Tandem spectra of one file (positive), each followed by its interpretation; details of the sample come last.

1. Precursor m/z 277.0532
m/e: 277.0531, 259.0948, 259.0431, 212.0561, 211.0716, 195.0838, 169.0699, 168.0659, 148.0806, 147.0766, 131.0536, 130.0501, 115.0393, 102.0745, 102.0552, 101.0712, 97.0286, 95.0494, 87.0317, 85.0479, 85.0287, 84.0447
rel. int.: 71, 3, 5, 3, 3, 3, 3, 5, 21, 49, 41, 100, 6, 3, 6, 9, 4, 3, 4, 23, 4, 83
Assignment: The ion is C8H14NaO9+. This scan alone may not settle the call. Much of the strong signal is not assigned to this ion. RT = 95 s

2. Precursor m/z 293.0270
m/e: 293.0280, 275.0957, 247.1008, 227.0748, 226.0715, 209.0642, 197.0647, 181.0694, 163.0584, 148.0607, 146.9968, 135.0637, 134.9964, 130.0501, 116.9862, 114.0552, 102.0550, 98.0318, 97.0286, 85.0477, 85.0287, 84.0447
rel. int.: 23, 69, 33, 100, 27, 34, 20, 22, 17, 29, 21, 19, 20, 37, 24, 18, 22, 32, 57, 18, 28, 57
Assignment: Fragments with one fitting formula: 130.0501 C5H8NO3+, 114.0552 C5H8NO2+, 102.0550 C4H8NO2+, 97.0286 C5H5O2+, 85.0287 C4H5O2+, 84.0447 C4H6NO+. Often a marker: 84.0447 (glutamate or glutamine fragment); isomers are possible. RT = 96 s

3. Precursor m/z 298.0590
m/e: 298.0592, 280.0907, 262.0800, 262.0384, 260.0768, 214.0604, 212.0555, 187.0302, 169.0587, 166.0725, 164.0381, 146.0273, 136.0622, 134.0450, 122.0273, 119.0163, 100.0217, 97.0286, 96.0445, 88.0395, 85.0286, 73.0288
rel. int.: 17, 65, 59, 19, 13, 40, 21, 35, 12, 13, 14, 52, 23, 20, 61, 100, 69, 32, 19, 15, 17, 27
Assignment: Losses from the precursor: 2 H2O to 262.0384, C6H8O6 to 122.0273. Fragment formulas: 119.0163 C4H7O2S+, 100.0217 C4H6NS+. Ion formula probably C9H16NO8S+. Confidence 0.52. RT = 96 s.
Ranked candidates for C9H15NO8S [M+H]+: 0.08 O=C(O)C(CS)NC1OC(C(=O)O)C(O)C(O)C1O (in silico); 0.03 O=C(O)C(CS)NC(=O)C1OC(O)C(O)C(O)C1O (in silico); 0.89 none of these

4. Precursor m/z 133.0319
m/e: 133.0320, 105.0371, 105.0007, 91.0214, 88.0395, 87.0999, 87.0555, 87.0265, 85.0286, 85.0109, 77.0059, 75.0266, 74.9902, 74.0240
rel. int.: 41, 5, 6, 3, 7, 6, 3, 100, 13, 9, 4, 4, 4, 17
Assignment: Losses from the precursor: CH2O2 to 87.0265, CH4S to 85.0286. Assigned ions: 87.0265 C4H7S+, 85.0286 C4H5O2+. Likely formula C5H8O2S ([M+H]+, ion C5H9O2S+). Confidence 0.89. RT = 97 s.
Ranked candidates for C5H8O2S [M+H]+: 0.31 3-methylsulfanyloxolan-2-one, CSC1CCOC1=O; 0.69 none of these

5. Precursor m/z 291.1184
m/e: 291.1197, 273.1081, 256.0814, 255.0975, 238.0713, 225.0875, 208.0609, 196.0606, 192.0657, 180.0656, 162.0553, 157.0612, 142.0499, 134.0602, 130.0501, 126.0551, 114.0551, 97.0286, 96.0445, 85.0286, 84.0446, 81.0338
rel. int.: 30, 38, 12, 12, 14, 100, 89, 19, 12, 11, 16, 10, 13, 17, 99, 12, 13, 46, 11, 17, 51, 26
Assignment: Losses from the precursor: H2O to 273.1081, H2O + NH3 to 256.0814, 2 H2O to 255.0975. Peaks explained: 225.0875 C10H13N2O4+, 208.0609 C10H10NO4+, 130.0501 C5H8NO3+. Likely formula C11H18N2O7 ([M+H]+, ion C11H19N2O7+). Confidence 0.75. RT = 98 s.
Ranked candidates: 0.25 Chrysopine, NC(=O)CCC1NCC2(OCC(O)C(O)C2O)OC1=O as [M+H]+; 0.21 NC(=O)CCC(NCC(=O)C(O)C(O)C(O)CO)C(=O)O as [M+H-H2O]+; 0.54 none of these

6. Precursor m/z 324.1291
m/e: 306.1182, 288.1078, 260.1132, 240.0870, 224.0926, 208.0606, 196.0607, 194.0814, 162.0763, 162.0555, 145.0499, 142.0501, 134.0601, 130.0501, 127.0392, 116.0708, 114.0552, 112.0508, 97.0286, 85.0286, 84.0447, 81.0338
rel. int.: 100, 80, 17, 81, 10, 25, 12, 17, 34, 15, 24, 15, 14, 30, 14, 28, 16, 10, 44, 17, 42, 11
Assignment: Losses from the precursor: H2O to 306.1182, 2 H2O to 288.1078, CH2O2 + H2O to 260.1132, C6H10O5 to 162.0763. Main product ions: 306.1182 C12H20NO8+, 240.0870 C11H14NO5+. Likely formula C12H21NO9 ([M+H]+, ion C12H22NO9+). Confidence 0.76. RT = 98 s.
Ranked candidates for C12H21NO9 [M+H]+: 0.08 COC(=O)CCC(NCC(=O)C(O)C(O)C(O)CO)C(=O)O (in silico); 0.04 O=CC(NC(CCCC(=O)O)C(=O)O)C(O)C(O)C(O)CO (in silico); 0.88 none of these

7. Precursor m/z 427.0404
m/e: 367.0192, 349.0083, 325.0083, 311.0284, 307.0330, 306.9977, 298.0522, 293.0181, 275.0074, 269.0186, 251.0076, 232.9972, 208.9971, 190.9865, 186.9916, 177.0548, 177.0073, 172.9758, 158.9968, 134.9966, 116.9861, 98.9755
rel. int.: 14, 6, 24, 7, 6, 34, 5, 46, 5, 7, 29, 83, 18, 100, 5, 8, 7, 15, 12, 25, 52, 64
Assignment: Losses from the precursor: C2H4O2 to 367.0192, C6H8O6 to 251.0076. Ranked ion formulas (unconfirmed): C11H15N4O12S+ 0.23. RT = 99 s

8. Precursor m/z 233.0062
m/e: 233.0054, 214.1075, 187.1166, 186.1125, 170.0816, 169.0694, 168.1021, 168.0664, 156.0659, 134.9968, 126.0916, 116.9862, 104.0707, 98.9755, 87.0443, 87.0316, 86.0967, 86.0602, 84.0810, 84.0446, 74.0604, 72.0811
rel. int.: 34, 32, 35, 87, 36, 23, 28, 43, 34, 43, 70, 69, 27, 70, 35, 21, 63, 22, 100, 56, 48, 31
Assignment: Fragments with one fitting formula: 84.0446 C4H6NO+. Often a marker: 84.0446 (glutamate or glutamine fragment); isomers are possible. RT = 99 s

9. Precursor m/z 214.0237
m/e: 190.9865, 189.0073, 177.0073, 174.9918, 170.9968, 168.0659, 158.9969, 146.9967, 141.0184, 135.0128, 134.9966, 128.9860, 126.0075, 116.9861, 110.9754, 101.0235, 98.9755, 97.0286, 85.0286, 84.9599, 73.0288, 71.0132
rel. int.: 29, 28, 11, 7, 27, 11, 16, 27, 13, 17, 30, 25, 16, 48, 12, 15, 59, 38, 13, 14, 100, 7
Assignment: Reads as calcium adduct ion (CaC4H11N2O4Na+). Confidence 0.65. RT = 99 s

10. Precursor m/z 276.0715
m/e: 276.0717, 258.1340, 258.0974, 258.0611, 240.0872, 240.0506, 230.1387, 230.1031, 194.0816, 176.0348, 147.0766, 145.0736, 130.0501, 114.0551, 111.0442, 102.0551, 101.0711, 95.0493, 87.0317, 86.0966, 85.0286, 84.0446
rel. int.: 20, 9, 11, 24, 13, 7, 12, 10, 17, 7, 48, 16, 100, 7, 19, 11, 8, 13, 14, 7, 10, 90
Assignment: Losses from the precursor: H2O to 258.0611. Likely formula C10H13NO8 ([M+H]+, ion C10H14NO8+). Confidence 0.74. RT = 99 s.
Ranked candidates for C10H13NO8 [M+H]+: 0.10 O=C(O)CCC(=O)C(=O)NC(CCC(=O)O)C(=O)O (in silico); 0.05 O=C(O)CCC(NC(=O)CCC(=O)C(=O)O)C(=O)O (in silico); 0.85 none of these

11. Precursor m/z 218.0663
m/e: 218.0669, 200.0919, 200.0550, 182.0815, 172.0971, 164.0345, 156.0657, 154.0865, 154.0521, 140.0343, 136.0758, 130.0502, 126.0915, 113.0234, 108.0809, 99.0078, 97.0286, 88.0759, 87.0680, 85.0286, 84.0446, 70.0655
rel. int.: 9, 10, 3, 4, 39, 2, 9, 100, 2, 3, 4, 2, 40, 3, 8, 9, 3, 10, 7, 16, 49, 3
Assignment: The ion is C8H12NO6+. This scan alone may not settle the call. RT = 100 s

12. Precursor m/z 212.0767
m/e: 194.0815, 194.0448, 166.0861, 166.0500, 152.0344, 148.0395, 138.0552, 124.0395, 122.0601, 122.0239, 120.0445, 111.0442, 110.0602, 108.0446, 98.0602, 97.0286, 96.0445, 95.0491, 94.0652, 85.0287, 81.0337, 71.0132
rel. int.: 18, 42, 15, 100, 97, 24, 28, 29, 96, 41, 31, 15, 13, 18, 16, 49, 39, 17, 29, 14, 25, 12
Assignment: Ion formula probably C6H14NO7+. This scan alone may not settle the call. RT = 100 s

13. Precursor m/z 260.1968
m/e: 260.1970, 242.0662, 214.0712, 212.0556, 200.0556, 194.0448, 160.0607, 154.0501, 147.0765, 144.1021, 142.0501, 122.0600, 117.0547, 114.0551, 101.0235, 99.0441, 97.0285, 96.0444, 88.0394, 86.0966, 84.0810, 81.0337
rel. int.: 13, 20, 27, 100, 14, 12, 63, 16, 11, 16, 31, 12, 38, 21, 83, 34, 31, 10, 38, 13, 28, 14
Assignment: Likely formula C12H25N3O3 ([M+H]+, ion C12H26N3O3+). This scan alone may not settle the call. Confidence 0.79. RT = 101 s

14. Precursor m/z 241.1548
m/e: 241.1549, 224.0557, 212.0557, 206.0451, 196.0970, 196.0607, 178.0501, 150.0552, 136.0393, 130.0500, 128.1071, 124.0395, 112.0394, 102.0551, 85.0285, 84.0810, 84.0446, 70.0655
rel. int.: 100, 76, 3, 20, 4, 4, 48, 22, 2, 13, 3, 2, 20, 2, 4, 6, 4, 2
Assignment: The ion is C12H21N2O3+. This scan alone may not settle the call. Much of the strong signal is not assigned to this ion. RT = 101 s

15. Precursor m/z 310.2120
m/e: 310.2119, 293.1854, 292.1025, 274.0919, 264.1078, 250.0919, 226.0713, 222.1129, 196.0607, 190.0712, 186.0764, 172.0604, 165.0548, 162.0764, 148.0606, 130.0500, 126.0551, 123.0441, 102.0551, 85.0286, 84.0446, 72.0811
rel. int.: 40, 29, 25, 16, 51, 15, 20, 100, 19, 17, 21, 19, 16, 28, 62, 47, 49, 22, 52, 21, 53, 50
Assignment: Losses from the precursor: NH3 to 293.1854. Main product ions: 222.1129 C12H16NO3+, 84.0446 C4H6NO+. Likely formula C16H27N3O3 ([M+H]+, ion C16H28N3O3+). Confidence 0.72. RT = 101 s.
Ranked candidates for C16H27N3O3 [M+H]+: 0.23 NCCCCNCCCNC(=O)CCc1ccc(O)c(O)c1; 0.15 NCCCNCCCCNC(=O)CCc1ccc(O)c(O)c1; 0.62 none of these

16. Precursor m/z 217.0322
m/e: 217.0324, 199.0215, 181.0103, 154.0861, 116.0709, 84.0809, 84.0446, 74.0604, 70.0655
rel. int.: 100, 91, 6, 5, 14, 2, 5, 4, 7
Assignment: Losses from the precursor: H2O to 199.0215. [M+Na]+ of C6H10O7; a weak lead is 2,3,4,5-tetrahydroxy-6-oxohexanoic acid, O=CC(O)C(O)C(O)C(O)C(=O)O or something close to it. Confidence 0.59. RT = 102 s.
Ranked candidates for C6H10O7 [M+Na]+: 0.59 2,3,4,5-tetrahydroxy-6-oxohexanoic acid, O=CC(O)C(O)C(O)C(O)C(=O)O; 0.15 Glucuronic acid, O=C(O)C1OC(O)C(O)C(O)C1O; 0.26 none of these

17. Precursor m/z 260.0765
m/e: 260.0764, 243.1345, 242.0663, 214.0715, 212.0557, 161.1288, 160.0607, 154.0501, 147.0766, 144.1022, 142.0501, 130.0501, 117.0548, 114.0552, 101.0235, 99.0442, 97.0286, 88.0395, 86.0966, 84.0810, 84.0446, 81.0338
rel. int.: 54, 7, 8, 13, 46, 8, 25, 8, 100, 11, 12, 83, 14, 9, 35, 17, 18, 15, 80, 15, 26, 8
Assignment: Losses from the precursor: CH2O2 to 214.0715, C6H8O6 to 84.0446. Ion formula probably C10H14NO7+. This scan alone may not settle the call. Confidence 0.88. RT = 103 s

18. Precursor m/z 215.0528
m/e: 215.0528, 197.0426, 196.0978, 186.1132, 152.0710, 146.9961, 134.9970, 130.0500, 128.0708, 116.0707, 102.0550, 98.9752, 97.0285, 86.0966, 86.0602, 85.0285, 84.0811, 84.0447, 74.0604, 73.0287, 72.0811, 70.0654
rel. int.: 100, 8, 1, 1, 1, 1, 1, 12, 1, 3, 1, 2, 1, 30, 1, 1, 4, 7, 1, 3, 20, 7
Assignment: Losses from the precursor: H2O to 197.0426. Fragments with one fitting formula: 84.0447 C4H6NO+, 73.0287 C3H5O2+. Often a marker: 84.0447 (glutamate or glutamine fragment); isomers are possible. Ranked ion formulas (unconfirmed): C5H15N2O3S2+ 0.29. RT = 104 s

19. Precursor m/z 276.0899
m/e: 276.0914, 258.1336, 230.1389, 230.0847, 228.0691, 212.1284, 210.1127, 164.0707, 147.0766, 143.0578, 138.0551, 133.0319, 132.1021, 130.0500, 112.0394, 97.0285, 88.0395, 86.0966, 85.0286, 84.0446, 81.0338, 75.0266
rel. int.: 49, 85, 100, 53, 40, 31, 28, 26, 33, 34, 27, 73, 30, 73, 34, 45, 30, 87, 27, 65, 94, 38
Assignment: Losses from the precursor: CH2O2 to 230.0847. Fragments with one fitting formula: 132.1021 C6H14NO2+, 130.0500 C5H8NO3+, 112.0394 C5H6NO2+, 97.0285 C5H5O2+, 88.0395 C3H6NO2+, 86.0966 C5H12N+, 84.0446 C4H6NO+, 81.0338 C5H5O+. Often a marker: 86.0966 (leucine or isoleucine immonium), 84.0446 (glutamate or glutamine fragment); isomers are possible. RT = 104 s

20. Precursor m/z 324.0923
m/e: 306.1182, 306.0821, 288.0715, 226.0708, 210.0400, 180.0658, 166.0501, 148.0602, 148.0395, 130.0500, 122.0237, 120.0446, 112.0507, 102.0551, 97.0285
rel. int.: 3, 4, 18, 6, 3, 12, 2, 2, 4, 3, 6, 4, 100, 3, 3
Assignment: Losses from the precursor: 2 H2O to 288.0715. Ion formula probably C11H18NO10+. This scan alone may not settle the call. RT = 106 s

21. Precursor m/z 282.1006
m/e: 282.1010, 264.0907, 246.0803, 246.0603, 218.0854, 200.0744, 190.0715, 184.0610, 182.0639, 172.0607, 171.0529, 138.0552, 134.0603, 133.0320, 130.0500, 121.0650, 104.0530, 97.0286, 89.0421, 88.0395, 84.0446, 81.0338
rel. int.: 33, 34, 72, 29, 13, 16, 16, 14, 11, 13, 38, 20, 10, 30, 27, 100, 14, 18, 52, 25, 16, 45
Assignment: Losses from the precursor: H2O to 264.0907, 2 H2O to 246.0803, CH2O2 + H2O to 218.0854. Ion formula probably C10H20NO6S+. Confidence 0.53. RT = 108 s.
Ranked candidates for C10H19NO6S [M+H]+: 0.12 CSCCCNC(=O)C1OC(O)C(O)C(O)C1O (in silico); 0.88 none of these

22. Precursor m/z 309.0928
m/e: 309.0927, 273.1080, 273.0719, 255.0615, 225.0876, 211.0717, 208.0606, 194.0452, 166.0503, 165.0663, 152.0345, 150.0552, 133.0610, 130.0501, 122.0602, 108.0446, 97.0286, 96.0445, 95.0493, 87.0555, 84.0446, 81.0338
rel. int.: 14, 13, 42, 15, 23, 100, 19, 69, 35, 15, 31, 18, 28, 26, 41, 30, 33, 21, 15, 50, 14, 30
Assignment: Losses from the precursor: 2 H2O to 273.0719, 3 H2O to 255.0615, C6H8O6 to 133.0610. Fragments: 273.0719 C10H13N2O7+, 211.0717 C9H11N2O4+, 194.0452 C9H8NO4+, 166.0503 C8H8NO3+, 122.0602 C7H8NO+, 87.0555 C3H7N2O+. Likely formula C10H16N2O9 ([M+H]+, ion C10H17N2O9+). Confidence 0.72. RT = 108 s.
Ranked candidates for C10H16N2O9 [M+H]+: 0.15 NC(=O)CC(NC(=O)C1OC(O)C(O)C(O)C1O)C(=O)O (in silico); 0.85 none of these

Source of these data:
Species: Solanum lycopersicum
Instrument: Q Exactive
Method: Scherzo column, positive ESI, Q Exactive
Material: Core
Extract: methanol-water (1:1)
Data set: Tomato Endophyte Positive Mode
Tags: Tomato, Endophyte
MassIVE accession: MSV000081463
